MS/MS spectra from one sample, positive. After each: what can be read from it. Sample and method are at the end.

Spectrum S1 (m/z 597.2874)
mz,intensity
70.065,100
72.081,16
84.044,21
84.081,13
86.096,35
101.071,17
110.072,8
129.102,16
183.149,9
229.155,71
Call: Ion C26H41N6O10+, likely [M+H]+ of C26H40N6O10; structure open. RT = 2.4 min

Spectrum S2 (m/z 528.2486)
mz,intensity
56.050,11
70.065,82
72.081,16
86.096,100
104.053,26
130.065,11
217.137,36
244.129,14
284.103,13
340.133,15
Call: Ion C23H38N5O7S+, likely [M+H]+ of C23H37N5O7S; structure open. RT = 2.7 min.
Possible structures for C23H37N5O7S [M+H]+ (probability): CCC(C)C(NC(=O)C(CCSC)NC(=O)C1CCCN1C(=O)C1CCC(=O)N1)C(=O)NCC(=O)O (in silico), p=13%; none of these, p=87%

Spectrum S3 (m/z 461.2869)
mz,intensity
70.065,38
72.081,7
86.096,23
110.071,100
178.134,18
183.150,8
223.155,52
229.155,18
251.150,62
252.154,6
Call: Ion formula probably C23H37N6O4+. This ion alone may not settle the call. RT = 2.6 min

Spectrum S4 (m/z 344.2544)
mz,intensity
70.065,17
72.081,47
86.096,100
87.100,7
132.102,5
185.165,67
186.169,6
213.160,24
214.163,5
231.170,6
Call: Tentatively Val-Leu-Ile, CCC(C)C(NC(=O)C(CC(C)C)NC(=O)C(N)C(C)C)C(=O)O or a related isomer (C17H33N3O4, [M+H]+). RT = 2.7 min.
Possible structures for C17H33N3O4 [M+H]+ (probability): Val-Ile-Ile, CCC(C)C(NC(=O)C(NC(=O)C(N)C(C)C)C(C)CC)C(=O)O, p=6%; Val-Ile-Leu, CCC(C)C(NC(=O)C(N)C(C)C)C(=O)NC(CC(C)C)C(=O)O, p=4%; Val-Leu-Ile, CCC(C)C(NC(=O)C(CC(C)C)NC(=O)C(N)C(C)C)C(=O)O, p=3%; none of these, p=87%

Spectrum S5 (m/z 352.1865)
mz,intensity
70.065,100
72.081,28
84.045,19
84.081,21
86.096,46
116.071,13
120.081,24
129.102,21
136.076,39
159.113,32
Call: Tentatively Val-Ser-Phe, CC(C)C(N)C(=O)NC(CO)C(=O)NC(Cc1ccccc1)C(=O)O or a related isomer (C17H25N3O5, [M+H]+). RT = 2.4 min.
Possible structures for C17H25N3O5 [M+H]+ (probability): Val-Ser-Phe, CC(C)C(N)C(=O)NC(CO)C(=O)NC(Cc1ccccc1)C(=O)O, p=65%; Ser-Val-Phe, CC(C)C(NC(=O)C(N)CO)C(=O)NC(Cc1ccccc1)C(=O)O, p=4%; none of these, p=31%

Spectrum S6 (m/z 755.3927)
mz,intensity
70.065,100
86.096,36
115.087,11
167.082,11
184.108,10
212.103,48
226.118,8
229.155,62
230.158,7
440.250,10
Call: Ion C33H55N8O12+, likely [M+H]+ of C33H54N8O12; structure open. RT = 2.7 min

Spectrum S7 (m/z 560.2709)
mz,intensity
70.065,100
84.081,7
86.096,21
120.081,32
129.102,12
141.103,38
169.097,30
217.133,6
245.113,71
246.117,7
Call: [M+H]+ of C27H37N5O8; probably CC(N)C(=O)N1CCCC1C(=O)NC(Cc1ccccc1)C(=O)N1CCCC1C(=O)NC(CCC(=O)O)C(=O)O or a near isomer. RT = 2.5 min.
Possible structures for C27H37N5O8 [M+H]+ (probability): CC(N)C(=O)N1CCCC1C(=O)NC(Cc1ccccc1)C(=O)N1CCCC1C(=O)NC(CCC(=O)O)C(=O)O, p=77%; none of these, p=23%

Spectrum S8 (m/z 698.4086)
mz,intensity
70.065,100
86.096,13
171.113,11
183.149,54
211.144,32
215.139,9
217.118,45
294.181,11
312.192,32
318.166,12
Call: Ion C32H56N7O10+, likely [M+H]+ of C32H55N7O10; structure open. RT = 2.4 min

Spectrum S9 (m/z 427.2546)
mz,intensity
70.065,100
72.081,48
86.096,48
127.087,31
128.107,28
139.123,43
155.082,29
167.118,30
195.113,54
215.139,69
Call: Main product ions: 215.139 C10H19N2O3+, 195.113 C10H15N2O2+, 70.065 C4H8N+. Ion C20H35N4O6+, likely [M+H]+ of C20H34N4O6; structure open. RT = 2.5 min.
Possible structures for C20H34N4O6 [M+H]+ (probability): CC(=O)NC(CC(C)C)C(=O)NCC(=O)N1CCCC1C(=O)NC(C(=O)O)C(C)C (in silico), p=12%; none of these, p=88%

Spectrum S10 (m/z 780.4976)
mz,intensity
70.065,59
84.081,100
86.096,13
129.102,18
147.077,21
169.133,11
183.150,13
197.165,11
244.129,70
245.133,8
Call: Fragments with one fitting formula: 147.077 C5H11N2O3+, 129.102 C6H13N2O+, 86.096 C5H12N+, 84.081 C5H10N+, 70.065 C4H8N+. Often a marker: 84.081 (lysine or pipecolate immonium), 70.065 (proline immonium); isomers are possible. No formula scored well. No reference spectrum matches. RT = 2.4 min

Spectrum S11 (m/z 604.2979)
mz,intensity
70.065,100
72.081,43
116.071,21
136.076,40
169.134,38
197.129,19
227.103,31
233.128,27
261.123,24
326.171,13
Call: [M+H]+ of C29H41N5O9; probably beta-casochemotide-1, CC(C)C(NC(=O)C1CCCN1C(=O)C(N)Cc1ccc(O)cc1)C(=O)NC(CCC(=O)O)C(=O)N1CCCC1C(=O)O or a near isomer. RT = 2.4 min.
Possible structures for C29H41N5O9 [M+H]+ (probability): beta-casochemotide-1, CC(C)C(NC(=O)C1CCCN1C(=O)C(N)Cc1ccc(O)cc1)C(=O)NC(CCC(=O)O)C(=O)N1CCCC1C(=O)O, p=76%; none of these, p=24%

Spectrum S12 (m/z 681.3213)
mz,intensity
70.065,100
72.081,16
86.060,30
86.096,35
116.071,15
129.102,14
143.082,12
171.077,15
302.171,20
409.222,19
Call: Tentatively CC(NC(=O)C(N)C(C)C)C(=O)N1CCCC1C(=O)NC(Cc1ccccc1)C(=O)N1CCCC1C(=O)NC(CCC(=O)O)C(=O)O or a related isomer (C32H46N6O9, [M+Na]+). This ion alone may not settle the call. RT = 2.7 min

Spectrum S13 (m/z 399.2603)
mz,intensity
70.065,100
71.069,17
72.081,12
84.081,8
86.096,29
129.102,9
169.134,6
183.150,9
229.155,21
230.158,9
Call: Tentatively CCC(C)C(NC(=O)C1CCCN1C(=O)C(NC(=O)C(C)N)C(C)C)C(=O)O or a related isomer (C19H34N4O5, [M+H]+). RT = 2.4 min.
Possible structures for C19H34N4O5 [M+H]+ (probability): CCC(C)C(NC(=O)C1CCCN1C(=O)C(NC(=O)C(C)N)C(C)C)C(=O)O, p=12%; CCC(C)C(NC(=O)C1CCCN1C(=O)C(C)NC(=O)C(N)C(C)C)C(=O)O (in silico), p=4%; none of these, p=84%

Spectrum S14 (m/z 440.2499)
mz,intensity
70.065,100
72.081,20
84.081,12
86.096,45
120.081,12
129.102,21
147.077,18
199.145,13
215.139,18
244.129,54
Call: Ion C20H34N5O6+, likely [M+H]+ of C20H33N5O6; structure open. RT = 2.6 min.
Possible structures for C20H33N5O6 [M+H]+ (probability): CC(C)C(NC(=O)C1CCCN1)C(=O)N1CCCC1C(=O)NC(CCC(N)=O)C(=O)O (in silico), p=16%; CC(C)C(N)C(=O)N1CCCC1C(=O)N1CCCC1C(=O)NC(CCC(N)=O)C(=O)O (in silico), p=3%; none of these, p=81%

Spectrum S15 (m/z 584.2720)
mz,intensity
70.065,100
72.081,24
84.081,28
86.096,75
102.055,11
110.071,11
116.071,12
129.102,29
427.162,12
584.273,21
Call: Ion C24H43N5NaO8S+, likely [M+Na]+ of C24H43N5O8S; structure open. This ion alone may not settle the call. RT = 2.6 min

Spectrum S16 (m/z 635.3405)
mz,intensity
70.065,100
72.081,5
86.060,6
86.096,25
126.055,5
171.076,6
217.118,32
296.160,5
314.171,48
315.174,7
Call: Ion formula probably C30H47N6O9+. RT = 2.6 min

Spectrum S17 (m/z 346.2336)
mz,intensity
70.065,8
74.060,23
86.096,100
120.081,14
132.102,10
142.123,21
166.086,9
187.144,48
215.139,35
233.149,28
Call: Peaks explained: 215.139 C10H19N2O3+, 187.144 C9H19N2O2+, 86.096 C5H12N+. Tentatively Thr-Leu-Ile, CCC(C)C(NC(=O)C(CC(C)C)NC(=O)C(N)C(C)O)C(=O)O or a related isomer (C16H31N3O5, [M+H]+). Likely class: Polypeptides. RT = 2.6 min.
Possible structures for C16H31N3O5 [M+H]+ (probability): Thr-Ile-Ile, CCC(C)C(NC(=O)C(NC(=O)C(N)C(C)O)C(C)CC)C(=O)O, p=13%; Thr-Ile-Leu, CCC(C)C(NC(=O)C(N)C(C)O)C(=O)NC(CC(C)C)C(=O)O, p=7%; Thr-Leu-Ile, CCC(C)C(NC(=O)C(CC(C)C)NC(=O)C(N)C(C)O)C(=O)O, p=5%; none of these, p=75%

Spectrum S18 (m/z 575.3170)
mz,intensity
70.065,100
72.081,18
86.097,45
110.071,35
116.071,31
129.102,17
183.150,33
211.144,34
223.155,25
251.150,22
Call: Tentatively CCC(C)C(NC(=O)C(N)CC(N)=O)C(=O)N1CCCC1C(=O)N1CCCC1C(=O)NC(CC(C)C)C(=O)O or a related isomer (C26H44N6O7, [M+Na]+). This ion alone may not settle the call. RT = 2.8 min

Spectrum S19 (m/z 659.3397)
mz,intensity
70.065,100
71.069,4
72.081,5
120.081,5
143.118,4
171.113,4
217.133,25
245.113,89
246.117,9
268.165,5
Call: Fragment formulas: 245.113 C10H17N2O5+, 217.133 C13H17N2O+, 72.081 C4H10N+, 70.065 C4H8N+. [M+H]+ of C32H46N6O9; probably CC(NC(=O)C(N)C(C)C)C(=O)N1CCCC1C(=O)NC(Cc1ccccc1)C(=O)N1CCCC1C(=O)NC(CCC(=O)O)C(=O)O or a near isomer. Likely class: Carboxylic acids and derivatives. RT = 2.7 min.
Possible structures for C32H46N6O9 [M+H]+ (probability): CC(NC(=O)C(N)C(C)C)C(=O)N1CCCC1C(=O)NC(Cc1ccccc1)C(=O)N1CCCC1C(=O)NC(CCC(=O)O)C(=O)O, p=74%; none of these, p=26%

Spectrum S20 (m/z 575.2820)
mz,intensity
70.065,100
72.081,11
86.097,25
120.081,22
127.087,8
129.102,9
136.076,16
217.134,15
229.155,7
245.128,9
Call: Tentatively NC(=O)CCC(NC(=O)C1CCCN1C(=O)C1CCCN1C(=O)C(N)Cc1ccccc1)C(=O)NC(CO)C(=O)O or a related isomer (C27H38N6O8, [M+H]+). RT = 2.4 min.
Possible structures for C27H38N6O8 [M+H]+ (probability): NC(=O)CCC(NC(=O)C1CCCN1C(=O)C1CCCN1C(=O)C(N)Cc1ccccc1)C(=O)NC(CO)C(=O)O, p=63%; none of these, p=37%

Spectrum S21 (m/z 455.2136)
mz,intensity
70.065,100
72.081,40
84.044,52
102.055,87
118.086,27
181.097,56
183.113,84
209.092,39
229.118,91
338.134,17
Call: Ion C20H31N4O8+, likely [M+H]+ of C20H30N4O8; structure open. RT = 2.4 min.
Possible structures for C20H32N4O9 [M+H-H2O]+ (probability): CC(C)C(NC(=O)C(CCC(=O)O)NC(=O)C1CCCN1C(=O)C(N)CCC(=O)O)C(=O)O (in silico), p=10%; none of these, p=90%

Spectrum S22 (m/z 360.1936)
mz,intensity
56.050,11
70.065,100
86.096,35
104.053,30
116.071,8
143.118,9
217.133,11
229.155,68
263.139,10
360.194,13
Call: Fragment formulas: 229.155 C11H21N2O3+, 86.096 C5H12N+, 70.065 C4H8N+. Ion C16H30N3O4S+, likely [M+H]+ of C16H29N3O4S; structure open. RT = 2.4 min.
Possible structures for C16H29N3O4S [M+H]+ (probability): Met-Pro-Leu, CSCCC(N)C(=O)N1CCCC1C(=O)NC(CC(C)C)C(=O)O, p=20%; Met-Pro-Ile, CCC(C)C(NC(=O)C1CCCN1C(=O)C(N)CCSC)C(=O)O, p=17%; none of these, p=63%

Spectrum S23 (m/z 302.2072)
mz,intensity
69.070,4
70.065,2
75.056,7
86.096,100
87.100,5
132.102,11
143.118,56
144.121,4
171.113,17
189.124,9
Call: Tentatively Gly-Leu-Ile, CCC(C)C(NC(=O)C(CC(C)C)NC(=O)CN)C(=O)O or a related isomer (C14H27N3O4, [M+H]+). RT = 2.5 min.
Possible structures for C14H27N3O4 [M+H]+ (probability): Gly-Ile-Ile, CCC(C)C(NC(=O)C(NC(=O)CN)C(C)CC)C(=O)O, p=17%; Gly-Leu-Ile, CCC(C)C(NC(=O)C(CC(C)C)NC(=O)CN)C(=O)O, p=5%; Gly-Ile-Leu, CCC(C)C(NC(=O)CN)C(=O)NC(CC(C)C)C(=O)O, p=4%; none of these, p=74%

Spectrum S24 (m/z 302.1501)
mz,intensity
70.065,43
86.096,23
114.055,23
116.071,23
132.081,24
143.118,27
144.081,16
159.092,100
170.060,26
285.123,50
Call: Neutral losses: NH3 to 285.123. [M+H]+ of C16H19N3O3; probably trp-pro, NC(Cc1c[nH]c2ccccc12)C(=O)N1CCCC1C(=O)O or a near isomer. Likely class: Carboxylic acids and derivatives. RT = 2.5 min.
Possible structures for C16H19N3O3 [M+H]+ (probability): trp-pro, NC(Cc1c[nH]c2ccccc12)C(=O)N1CCCC1C(=O)O, p=80%; none of these, p=20%

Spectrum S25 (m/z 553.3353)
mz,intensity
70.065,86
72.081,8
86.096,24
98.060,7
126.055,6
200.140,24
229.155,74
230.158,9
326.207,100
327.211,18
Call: Tentatively CCC(C)C(NC(=O)C(N)CC(N)=O)C(=O)N1CCCC1C(=O)N1CCCC1C(=O)NC(CC(C)C)C(=O)O or a related isomer (C26H44N6O7, [M+H]+). RT = 2.8 min.
Possible structures for C26H44N6O7 [M+H]+ (probability): CCC(C)C(NC(=O)C(N)CC(N)=O)C(=O)N1CCCC1C(=O)N1CCCC1C(=O)NC(CC(C)C)C(=O)O, p=30%; CCC(C)C(NC(=O)C1CCCN1C(=O)C1CCCN1C(=O)C(NC(=O)C(N)CC(N)=O)C(C)CC)C(=O)O (in silico), p=10%; none of these, p=60%

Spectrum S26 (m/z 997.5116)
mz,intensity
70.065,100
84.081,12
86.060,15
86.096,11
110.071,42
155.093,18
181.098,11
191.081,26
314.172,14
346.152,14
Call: Fragments with one fitting formula: 155.093 C6H11N4O+, 110.071 C5H8N3+, 86.060 C4H8NO+, 84.081 C5H10N+, 70.065 C4H8N+. Often a marker: 110.071 (histidine immonium), 70.065 (proline immonium); isomers are possible. No formula scored well. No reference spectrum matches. RT = 2.4 min

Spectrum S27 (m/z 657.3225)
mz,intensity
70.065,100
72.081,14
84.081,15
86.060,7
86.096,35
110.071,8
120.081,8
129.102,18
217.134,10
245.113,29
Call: Ion C30H46N6NaO9+, likely [M+Na]+ of C30H46N6O9; structure open. This ion alone may not settle the call. RT = 2.6 min

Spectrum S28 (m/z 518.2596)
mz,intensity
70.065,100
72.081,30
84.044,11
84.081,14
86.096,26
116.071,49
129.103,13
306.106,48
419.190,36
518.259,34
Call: Ion formula probably C23H37N5NaO7+. A better scan would help confirm this. RT = 2.7 min

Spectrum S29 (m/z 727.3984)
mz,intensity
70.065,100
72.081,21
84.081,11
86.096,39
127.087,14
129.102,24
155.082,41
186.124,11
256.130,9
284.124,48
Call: Peaks explained: 284.124 C12H18N3O5+, 155.082 C7H11N2O2+, 70.065 C4H8N+. Ion formula probably C32H55N8O11+. RT = 2.7 min

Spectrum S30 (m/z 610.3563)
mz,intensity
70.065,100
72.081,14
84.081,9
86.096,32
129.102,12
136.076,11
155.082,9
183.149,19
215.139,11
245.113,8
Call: Fragments with one fitting formula: 136.076 C8H10NO+, 129.102 C6H13N2O+, 86.096 C5H12N+, 72.081 C4H10N+, 70.065 C4H8N+. Often a marker: 86.096 (leucine or isoleucine immonium), 70.065 (proline immonium); isomers are possible. Formula candidates: C28H48N7O8+ 0.11. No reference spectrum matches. RT = 2.6 min

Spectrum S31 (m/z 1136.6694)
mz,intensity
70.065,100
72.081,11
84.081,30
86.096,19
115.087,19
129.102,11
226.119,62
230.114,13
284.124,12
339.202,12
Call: Fragments with one fitting formula: 129.102 C6H13N2O+, 115.087 C5H11N2O+, 86.096 C5H12N+, 84.081 C5H10N+, 70.065 C4H8N+. Often a marker: 86.096 (leucine or isoleucine immonium), 84.081 (lysine or pipecolate immonium), 70.065 (proline immonium); isomers are possible. No formula scored well. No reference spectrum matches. RT = 2.8 min

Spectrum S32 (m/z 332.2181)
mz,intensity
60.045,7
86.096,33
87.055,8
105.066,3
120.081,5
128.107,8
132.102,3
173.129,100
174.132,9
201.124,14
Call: Tentatively Ser-Ile-Leu, CCC(C)C(NC(=O)C(N)CO)C(=O)NC(CC(C)C)C(=O)O or a related isomer (C15H29N3O5, [M+H]+). RT = 2.5 min.
Possible structures for C15H29N3O5 [M+H]+ (probability): Ser-Ile-Ile, CCC(C)C(NC(=O)C(NC(=O)C(N)CO)C(C)CC)C(=O)O, p=16%; Ser-Ile-Leu, CCC(C)C(NC(=O)C(N)CO)C(=O)NC(CC(C)C)C(=O)O, p=10%; Ser-Leu-Leu, CC(C)CC(NC(=O)C(CC(C)C)NC(=O)C(N)CO)C(=O)O, p=4%; Ser-Leu-Ile, CCC(C)C(NC(=O)C(CC(C)C)NC(=O)C(N)CO)C(=O)O, p=4%; none of these, p=66%

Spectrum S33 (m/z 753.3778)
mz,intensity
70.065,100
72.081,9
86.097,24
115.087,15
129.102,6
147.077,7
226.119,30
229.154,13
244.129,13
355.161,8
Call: Ion formula probably C33H53N8O12+. The call may need more than this one scan. RT = 2.8 min

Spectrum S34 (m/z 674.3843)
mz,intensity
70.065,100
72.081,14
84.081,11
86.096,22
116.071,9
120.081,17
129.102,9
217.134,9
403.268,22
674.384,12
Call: Ion C31H53N7NaO8+, likely [M+Na]+ of C31H53N7O8; structure open. A better scan would help confirm this. RT = 2.6 min

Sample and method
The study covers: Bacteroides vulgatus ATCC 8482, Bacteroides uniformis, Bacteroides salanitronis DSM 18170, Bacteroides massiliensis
MS platform: Q Exactive
Preparation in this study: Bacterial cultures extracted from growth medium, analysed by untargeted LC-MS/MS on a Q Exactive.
Time: 72 h
Strain: G010509575 | Faecalibacterium Prausnitzii ATCC 27768
Treatment: bile acids added
Material: bacterial culture
Project: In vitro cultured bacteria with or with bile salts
Tags: Bile acids, Mono-culture
